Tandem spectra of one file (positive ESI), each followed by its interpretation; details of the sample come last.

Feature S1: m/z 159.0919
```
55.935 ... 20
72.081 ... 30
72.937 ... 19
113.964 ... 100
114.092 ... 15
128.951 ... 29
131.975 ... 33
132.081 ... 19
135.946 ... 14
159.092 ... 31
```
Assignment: Best ion formula, uncertain: C10H11N2+. Much of the strong signal is not assigned to this ion. Elutes at 61 s.

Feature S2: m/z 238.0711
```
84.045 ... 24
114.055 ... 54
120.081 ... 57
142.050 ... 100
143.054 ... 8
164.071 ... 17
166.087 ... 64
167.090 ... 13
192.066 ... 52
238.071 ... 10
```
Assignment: Tentatively O=C(CN1C(=O)CCC1C(=O)O)c1ccco1 (C11H11NO5, [M+H]+). Likely class: Carboxylic acids and derivatives. (p = 0.68). Elutes at 61 s.
Peaks: 238.071 C11H12NO5+ precursor; 192.066 C10H10NO3+ (loss of CH2O2); 166.087 C9H12NO2+ (loss of C2O3); 164.071 C9H10NO2+ (loss of C2H2O3); 142.050 C6H8NO3+ (loss of C5H4O2); 120.081 C8H10N+ (loss of C3H2O5); 114.055 C5H8NO2+ (loss of C6H4O3); 84.045 C4H6NO+ (loss of C7H6O4)
Chance of each structure for C11H11NO5 [M+H]+: O=C(CN1C(=O)CCC1C(=O)O)c1ccco1: 0.68; other: 0.32

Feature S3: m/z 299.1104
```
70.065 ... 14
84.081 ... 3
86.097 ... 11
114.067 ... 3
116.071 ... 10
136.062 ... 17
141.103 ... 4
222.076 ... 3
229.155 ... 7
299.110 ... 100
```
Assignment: By mass alone: 141.103 C7H13N2O+, 136.062 C5H6N5+, 116.071 C5H10NO2+, 114.067 C4H8N3O+, 86.097 C5H12N+, 84.081 C5H10N+, 70.065 C4H8N+. Formula candidates: C10H15N6O5+ (72% of fragment height). Elutes at 62 s.

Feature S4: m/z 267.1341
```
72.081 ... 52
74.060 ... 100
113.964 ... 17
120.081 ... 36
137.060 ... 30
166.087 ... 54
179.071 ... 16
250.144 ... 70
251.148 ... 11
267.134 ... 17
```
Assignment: Likely H-Thr-Phe-OH, CC(O)C(N)C(=O)NC(Cc1ccccc1)C(=O)O or a close isomer (C13H18N2O4, [M+H]+). Likely class: Carboxylic acids and derivatives. (p = 0.80). Elutes at 64 s.
Peaks: 267.134 C13H19N2O4+ precursor; 179.071 C10H11O3+ (loss of C3H8N2O); 166.087 C9H12NO2+ (loss of C4H7NO2); 137.060 C8H9O2+ (loss of C5H10N2O2); 120.081 C8H10N+ (loss of C5H9NO4); 74.060 C3H8NO+ (loss of C10H11NO3); 72.081 C4H10N+ (loss of C9H9NO4)
Chance of each structure for C13H18N2O4 [M+H]+: H-Thr-Phe-OH, CC(O)C(N)C(=O)NC(Cc1ccccc1)C(=O)O: 0.80; other: 0.20

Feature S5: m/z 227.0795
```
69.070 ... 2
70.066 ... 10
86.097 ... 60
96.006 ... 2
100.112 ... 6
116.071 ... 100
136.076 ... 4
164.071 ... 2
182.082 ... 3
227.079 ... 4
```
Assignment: Tentatively Tryptophan, NC(Cc1c[nH]c2ccccc12)C(=O)O (C11H12N2O2, [M+Na]+). (p = 0.58). Elutes at 64 s.
Peaks: 227.079 C11H12N2NaO2+ precursor; 136.076 C8H10NO+ (loss of C3H2NNaO); 116.071 C5H10NO2+ (loss of C6H2NNa); 70.066 C4H8N+ (loss of C7H4NNaO2)
Chance of each structure for C11H12N2O2 [M+Na]+: Tryptophan, NC(Cc1c[nH]c2ccccc12)C(=O)O: 0.58; other: 0.42

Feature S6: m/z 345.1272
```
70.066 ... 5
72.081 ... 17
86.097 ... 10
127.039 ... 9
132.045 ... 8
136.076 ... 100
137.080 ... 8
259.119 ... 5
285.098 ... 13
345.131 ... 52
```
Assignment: Formula candidates: C18H21N2O3S+ (80% of fragment height); C12H22N2NaO8+ (81% of fragment height). If right, neutral C18H20N2O3S, [M+H]+. If C18H21N2O3S+: fragment formulas: 136.076 C8H10NO+, 132.045 C8H6NO+, 127.039 C6H7O3+, 86.097 C5H12N+, 72.081 C4H10N+, 70.066 C4H8N+. Elutes at 65 s.

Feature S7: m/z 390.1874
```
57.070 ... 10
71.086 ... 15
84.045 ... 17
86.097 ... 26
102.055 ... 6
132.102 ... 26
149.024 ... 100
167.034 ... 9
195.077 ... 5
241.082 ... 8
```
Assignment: [M+H]+ of C16H27N3O8; a weak lead is Glu-Glu-Ile, CCC(C)C(NC(=O)C(CCC(=O)O)NC(=O)C(N)CCC(=O)O)C(=O)O or something close to it. Likely class: Polypeptides. (p = 0.51). Elutes at 65 s.
Peaks: 241.082 C10H13N2O5+ (loss of C6H15NO3); 195.077 C9H11N2O3+ (loss of C7H17NO5); 167.034 C8H7O4+; 149.024 C8H5O3+; 132.102 C6H14NO2+; 102.055 C4H8NO2+; 86.097 C5H12N+; 84.045 C4H6NO+; 71.086 C5H11+; 57.070 C4H9+
Chance of each structure for C16H27N3O8 [M+H]+: Glu-Glu-Leu, CC(C)CC(NC(=O)C(CCC(=O)O)NC(=O)C(N)CCC(=O)O)C(=O)O: 0.30; Glu-Glu-Ile, CCC(C)C(NC(=O)C(CCC(=O)O)NC(=O)C(N)CCC(=O)O)C(=O)O: 0.13; other: 0.57

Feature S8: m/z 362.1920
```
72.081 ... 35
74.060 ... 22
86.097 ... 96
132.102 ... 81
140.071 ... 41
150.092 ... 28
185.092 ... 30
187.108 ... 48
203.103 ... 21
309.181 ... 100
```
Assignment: Ion C15H28N3O7+, likely [M+H]+ of C15H27N3O7; structure open. (p = 0.98). Elutes at 66 s.
Peaks: 203.103 C8H15N2O4+ (loss of C7H13NO3); 187.108 C8H15N2O3+ (loss of C7H13NO4); 185.092 C8H13N2O3+ (loss of C7H15NO4); 150.092 C9H12NO+; 140.071 C7H10NO2+; 132.102 C6H14NO2+; 86.097 C5H12N+; 74.060 C3H8NO+; 72.081 C4H10N+

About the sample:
Sample origin: Homo sapiens
Acquired on: Q Exactive
Preparation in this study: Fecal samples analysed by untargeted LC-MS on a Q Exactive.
Material: feces
Clinical group: inflammatory bowel disease
Data set: IBD Stool Samples Metabolomics
